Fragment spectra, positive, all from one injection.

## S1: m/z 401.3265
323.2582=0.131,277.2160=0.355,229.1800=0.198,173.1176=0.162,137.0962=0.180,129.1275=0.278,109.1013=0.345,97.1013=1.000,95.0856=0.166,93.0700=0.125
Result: Tentative formulas, best first: C23H45O5+ (score 0.84, explains 92%). The first would be C23H44O5 as [M+H]+. Under C23H45O5+: main product ions: 323.2582 C20H35O3+, 229.1800 C13H25O3+, 173.1176 C9H17O3+, 137.0962 C9H13O+, 129.1275 C8H17O+, 109.1013 C8H13+, 97.1013 C7H13+, 95.0856 C7H11+, 93.0700 C7H9+. It comes off at 842 s.

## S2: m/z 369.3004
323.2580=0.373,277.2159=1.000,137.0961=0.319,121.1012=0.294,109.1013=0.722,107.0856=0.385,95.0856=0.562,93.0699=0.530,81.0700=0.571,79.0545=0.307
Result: The ion is C22H41O4+. A better scan would help confirm this. It comes off at 841 s.
Peak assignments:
- 323.2580: C20H35O3+
- 137.0961: C9H13O+
- 121.1012: C9H13+
- 109.1013: C8H13+
- 107.0856: C8H11+
- 95.0856: C7H11+
- 93.0699: C7H9+
- 81.0700: C6H9+
- 79.0545: C6H7+

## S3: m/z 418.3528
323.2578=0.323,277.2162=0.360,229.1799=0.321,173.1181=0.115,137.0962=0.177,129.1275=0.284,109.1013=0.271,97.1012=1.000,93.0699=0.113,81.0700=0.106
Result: Ion formula probably C23H48NO5+. It comes off at 843 s.
Peak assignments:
- 323.2578: C20H35O3+
- 229.1799: C13H25O3+
- 173.1181: C9H17O3+
- 137.0962: C9H13O+
- 129.1275: C8H17O+
- 109.1013: C8H13+
- 97.1012: C7H13+
- 93.0699: C7H9+
- 81.0700: C6H9+

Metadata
Organism or sample type: Solanum lycopersicum
MS platform: Q Exactive
Run details: time: 1 days post planting; material: Seedling; method: Scherzo column, positive ESI, Q Exactive; extract: methanol-water (1:1)
Dataset: Tomato Endophyte Positive Mode
